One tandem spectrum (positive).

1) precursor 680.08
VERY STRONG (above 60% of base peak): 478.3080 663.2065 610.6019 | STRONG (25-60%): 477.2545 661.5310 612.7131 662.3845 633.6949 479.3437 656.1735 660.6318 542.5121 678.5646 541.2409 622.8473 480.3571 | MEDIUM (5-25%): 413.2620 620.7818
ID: Reads as inorganic or metal-containing ion. (p = 0.65). Eluted at 2814 s.

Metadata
Organism or sample type: Ostreococcus marinus
Acquired on: LTQ XL
Study design: Total lipid extracts of five marine eukaryotic phytoplankton cultures were profiled by intact polar lipid mass spectrometry in positive mode. The design compares lipid profiles across different phytoplankton species, with one Pelagomonas culture grown without iron.
Preparation in this study: Total lipid extracts of phytoplankton cultures analysed by LC-MS on an LTQ XL in positive ion mode.
Extract: total lipid extract
Method: LTQ XL, positive mode
Study: Eukaryotic marine phytoplankton cultures total lipid extracts positive mode
Keywords: intact polar lipids, eukaryotic marine phytoplankton, phytoplankton cultures, lipids
Accession: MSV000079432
